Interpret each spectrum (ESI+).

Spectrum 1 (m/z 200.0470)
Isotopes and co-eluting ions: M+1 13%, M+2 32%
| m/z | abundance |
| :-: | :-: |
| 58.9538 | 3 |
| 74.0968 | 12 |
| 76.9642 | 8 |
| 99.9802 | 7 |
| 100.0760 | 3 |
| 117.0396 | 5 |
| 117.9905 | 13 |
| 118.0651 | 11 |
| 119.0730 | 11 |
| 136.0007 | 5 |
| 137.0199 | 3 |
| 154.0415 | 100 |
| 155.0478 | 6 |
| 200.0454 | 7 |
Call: [M+H]+ of C9H10ClNO2; best candidate, uncertain: Fenclonine, NC(Cc1ccc(Cl)cc1)C(=O)O. Elutes at 361 s. CE 40.
Possible structures for C9H10ClNO2 [M+H]+ (probability): Fenclonine, NC(Cc1ccc(Cl)cc1)C(=O)O (53%); 2-Chloro-phenylalanine, NC(Cc1ccccc1Cl)C(=O)O (7%); 3-chloro-phenylalanine, NC(Cc1cccc(Cl)c1)C(=O)O (5%); not listed (35%)
Fragment ions: 118.0651 C8H8N+ loss of CH3ClO2; 119.0730 C8H9N+•; 154.0415 C8H9ClN+ loss of CH2O2; 200.0454 C9H11ClNO2+ precursor

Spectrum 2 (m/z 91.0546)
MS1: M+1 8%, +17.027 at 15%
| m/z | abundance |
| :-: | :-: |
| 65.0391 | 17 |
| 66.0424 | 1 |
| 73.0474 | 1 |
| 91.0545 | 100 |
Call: Ion formula probably C7H7+. Elutes at 361 s. CE 40.
Fragment ions: 65.0391 C5H5+ loss of C2H2; 91.0545 C7H7+ precursor

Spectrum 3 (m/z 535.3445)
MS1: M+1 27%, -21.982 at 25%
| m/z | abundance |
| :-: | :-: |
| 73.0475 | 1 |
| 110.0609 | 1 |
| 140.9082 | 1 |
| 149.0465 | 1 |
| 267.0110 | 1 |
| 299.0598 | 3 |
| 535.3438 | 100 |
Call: Reads as siloxane background ion. Elutes at 361 s. CE 40.

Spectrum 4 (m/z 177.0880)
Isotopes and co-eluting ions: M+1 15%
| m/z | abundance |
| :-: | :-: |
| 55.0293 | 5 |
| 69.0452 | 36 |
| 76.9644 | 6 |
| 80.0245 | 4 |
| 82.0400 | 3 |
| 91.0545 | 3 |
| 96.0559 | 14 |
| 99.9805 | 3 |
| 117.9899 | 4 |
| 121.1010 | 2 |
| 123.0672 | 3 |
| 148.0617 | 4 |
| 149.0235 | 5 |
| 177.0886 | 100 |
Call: C7H9N6+; most likely C7H8N6 as [M+H]+. No structure assigned. Elutes at 361 s. CE 40.
Fragment ions: 55.0293 C2H3N2+; 69.0452 C3H5N2+; 80.0245 C3H2N3+ loss of C4H7N3; 82.0400 C3H4N3+ loss of C4H5N3; 96.0559 C4H6N3+ loss of C3H3N3; 123.0672 C5H7N4+ loss of C2H2N2; 148.0617 C6H6N5+ loss of CH3N; 177.0886 C7H9N6+ precursor

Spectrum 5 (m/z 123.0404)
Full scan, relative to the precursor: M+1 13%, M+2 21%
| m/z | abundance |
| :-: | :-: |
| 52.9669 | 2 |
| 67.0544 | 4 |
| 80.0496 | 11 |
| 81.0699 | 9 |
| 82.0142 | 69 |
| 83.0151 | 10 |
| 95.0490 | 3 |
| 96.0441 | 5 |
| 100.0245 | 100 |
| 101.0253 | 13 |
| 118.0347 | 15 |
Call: Probably not a sample metabolite as such: magnesium adduct ion, MgC4H7N2O+. Elutes at 361 s. CE 40.

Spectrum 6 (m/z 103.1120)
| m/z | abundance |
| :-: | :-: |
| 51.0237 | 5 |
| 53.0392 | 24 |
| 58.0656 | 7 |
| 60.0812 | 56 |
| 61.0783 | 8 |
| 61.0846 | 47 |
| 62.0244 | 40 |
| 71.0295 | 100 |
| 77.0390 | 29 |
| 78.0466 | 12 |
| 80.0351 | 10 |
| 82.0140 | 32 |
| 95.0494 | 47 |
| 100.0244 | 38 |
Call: Ion formula probably C6H15O+. Another ion of the same compound would help confirm this. Much of the strong signal is not assigned to this ion. The spectrum may be mixed. Elutes at 361 s. CE 40.

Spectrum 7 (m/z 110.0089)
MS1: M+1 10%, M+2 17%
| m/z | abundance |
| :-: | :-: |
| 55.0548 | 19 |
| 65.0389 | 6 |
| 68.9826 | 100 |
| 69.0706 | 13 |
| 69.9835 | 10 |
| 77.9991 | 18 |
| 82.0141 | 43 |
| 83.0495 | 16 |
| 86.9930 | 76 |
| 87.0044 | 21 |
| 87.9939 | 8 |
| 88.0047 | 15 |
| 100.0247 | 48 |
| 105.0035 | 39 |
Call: Probably not a sample metabolite as such: magnesium adduct ion, MgC3H4NO2+. Elutes at 361 s. CE 40.

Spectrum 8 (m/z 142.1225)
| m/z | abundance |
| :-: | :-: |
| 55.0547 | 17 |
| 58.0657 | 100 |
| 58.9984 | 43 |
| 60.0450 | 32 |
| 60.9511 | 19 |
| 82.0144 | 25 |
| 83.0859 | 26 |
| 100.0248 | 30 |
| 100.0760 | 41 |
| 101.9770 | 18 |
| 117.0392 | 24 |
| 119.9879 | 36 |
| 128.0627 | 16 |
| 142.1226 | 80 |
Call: Ion formula C8H16NO+; adduct and structure open. This scan alone may not settle the call. The spectrum may be mixed. Elutes at 362 s. CE 40.
Possible structures for C8H15NO [M+H]+ (probability): 4,4,6-trimethyl-2-methylidene-1,3-oxazinane, C=C1NC(C)(C)CC(C)O1 (15%); N-hex-5-en-3-ylacetamide, C=CCC(CC)NC(C)=O (4%); N-(2-methylpent-4-en-2-yl)acetamide, C=CCC(C)(C)NC(C)=O (3%); not listed (78%)
Fragment ions: 55.0547 C4H7+ loss of C4H9NO; 58.0657 C3H8N+ loss of C5H8O; 60.0450 C2H6NO+ loss of C6H10; 83.0859 C6H11+ loss of C2H5NO; 100.0760 C5H10NO+ loss of C3H6; 142.1226 C8H16NO+ precursor

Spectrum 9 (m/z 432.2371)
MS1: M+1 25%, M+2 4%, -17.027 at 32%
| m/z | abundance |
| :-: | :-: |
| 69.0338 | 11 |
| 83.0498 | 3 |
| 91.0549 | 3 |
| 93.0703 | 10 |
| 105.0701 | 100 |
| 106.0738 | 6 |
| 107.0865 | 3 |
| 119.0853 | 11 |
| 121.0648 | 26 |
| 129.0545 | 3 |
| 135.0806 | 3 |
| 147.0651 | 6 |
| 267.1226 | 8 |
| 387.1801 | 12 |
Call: Ion formula probably C24H34NO6+. Elutes at 362 s. CE 40.
Fragment ions: 69.0338 C4H5O+; 93.0703 C7H9+; 105.0701 C8H9+; 119.0853 C9H11+; 121.0648 C8H9O+; 147.0651 C6H11O4+; 267.1226 C14H19O5+; 387.1801 C22H27O6+ loss of C2H7N

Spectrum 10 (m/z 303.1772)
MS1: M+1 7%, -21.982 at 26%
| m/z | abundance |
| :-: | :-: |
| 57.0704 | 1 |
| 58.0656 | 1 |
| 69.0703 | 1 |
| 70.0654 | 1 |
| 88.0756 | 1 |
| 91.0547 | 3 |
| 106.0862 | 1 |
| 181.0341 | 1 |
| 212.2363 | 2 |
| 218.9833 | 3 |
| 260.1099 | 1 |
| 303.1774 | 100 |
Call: Fragments with one fitting formula: 106.0862 C4H12NO2+, 91.0547 C7H7+, 88.0756 C4H10NO+, 70.0654 C4H8N+, 69.0703 C5H9+, 58.0656 C3H8N+, 57.0704 C4H9+. Elutes at 362 s. CE 40.

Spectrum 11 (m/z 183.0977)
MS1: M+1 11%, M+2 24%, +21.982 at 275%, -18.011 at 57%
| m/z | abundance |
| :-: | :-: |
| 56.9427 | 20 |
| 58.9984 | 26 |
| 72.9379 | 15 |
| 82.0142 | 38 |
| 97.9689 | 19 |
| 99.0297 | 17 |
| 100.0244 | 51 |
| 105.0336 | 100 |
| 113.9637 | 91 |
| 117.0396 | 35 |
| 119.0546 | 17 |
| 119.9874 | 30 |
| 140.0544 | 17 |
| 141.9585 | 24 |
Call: No annotation. Elutes at 362 s. CE 40.

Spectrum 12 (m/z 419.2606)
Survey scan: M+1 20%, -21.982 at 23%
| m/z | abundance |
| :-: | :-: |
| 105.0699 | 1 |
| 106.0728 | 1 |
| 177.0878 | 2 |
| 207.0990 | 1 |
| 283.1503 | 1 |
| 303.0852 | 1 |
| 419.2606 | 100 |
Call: Ion formula C19H40NaO8+; adduct and structure open. Another ion of the same compound would help confirm this. Elutes at 362 s. CE 40.

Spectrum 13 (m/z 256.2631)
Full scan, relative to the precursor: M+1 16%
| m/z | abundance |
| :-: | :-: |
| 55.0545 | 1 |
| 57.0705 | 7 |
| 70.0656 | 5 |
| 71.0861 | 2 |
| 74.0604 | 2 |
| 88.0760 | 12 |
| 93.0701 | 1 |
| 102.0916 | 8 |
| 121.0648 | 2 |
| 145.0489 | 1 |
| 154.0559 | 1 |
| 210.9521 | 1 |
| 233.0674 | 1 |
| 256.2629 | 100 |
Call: [M+H]+ of C16H33NO; probably Palmitamide, CCCCCCCCCCCCCCCC(N)=O or a near isomer. Class: Fatty Acyls. Elutes at 362 s. CE 40.
Possible structures for C16H33NO [M+H]+ (probability): Palmitamide, CCCCCCCCCCCCCCCC(N)=O (83%); not listed (17%)
Fragment ions: 55.0545 C4H7+; 57.0705 C4H9+; 70.0656 C4H8N+; 71.0861 C5H11+; 74.0604 C3H8NO+; 88.0760 C4H10NO+; 93.0701 C7H9+; 102.0916 C5H12NO+; 256.2629 C16H34NO+ precursor

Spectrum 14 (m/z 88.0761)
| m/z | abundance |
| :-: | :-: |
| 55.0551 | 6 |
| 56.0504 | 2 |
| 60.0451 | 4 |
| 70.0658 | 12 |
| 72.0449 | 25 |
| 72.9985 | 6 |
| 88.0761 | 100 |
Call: C4H10NO+; most likely C4H9NO as [M+H]+. No structure assigned. The spectrum may be mixed. Elutes at 363 s. CE 40.
Possible structures for C4H9NO [M+H]+ (probability): Dimethylacetamide, CC(=O)N(C)C (34%); Butyramide, CCCC(N)=O (14%); Isobutyramide, CC(C)C(N)=O (11%); 3-aminobut-3-en-1-ol, C=C(N)CCO (4%); 3-iminobutan-1-ol, CC(=N)CCO (4%); not listed (33%)
Fragment ions: 56.0504 C3H6N+ loss of CH4O; 60.0451 C2H6NO+ loss of C2H4; 70.0658 C4H8N+ loss of H2O; 72.0449 C3H6NO+ loss of CH4; 88.0761 C4H10NO+ precursor

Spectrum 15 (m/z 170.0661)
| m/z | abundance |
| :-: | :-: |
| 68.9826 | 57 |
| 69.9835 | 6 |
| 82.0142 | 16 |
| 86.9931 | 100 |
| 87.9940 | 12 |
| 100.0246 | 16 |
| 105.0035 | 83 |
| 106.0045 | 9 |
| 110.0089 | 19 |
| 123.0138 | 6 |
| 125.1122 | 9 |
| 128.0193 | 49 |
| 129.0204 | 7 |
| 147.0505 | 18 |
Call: Probably not a sample metabolite as such: magnesium adduct ion, MgC6H12NO3+. Elutes at 363 s. CE 40.

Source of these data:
Source: Homo sapiens
Mass spectrometer: Thermo Orbitrap Exploris 120
Preparation in this study: 10 uL whole blood extracted with 90 uL cold 5:3:2 methanol:acetonitrile:water, vortexed, centrifuged; positive mode dried and resuspended in 0.1% formic acid. C18 reversed phase LC, Orbitrap full MS 65-975 m/z, 120,000 resolution.
Method: positive ion mode, C18
Material: whole blood
Run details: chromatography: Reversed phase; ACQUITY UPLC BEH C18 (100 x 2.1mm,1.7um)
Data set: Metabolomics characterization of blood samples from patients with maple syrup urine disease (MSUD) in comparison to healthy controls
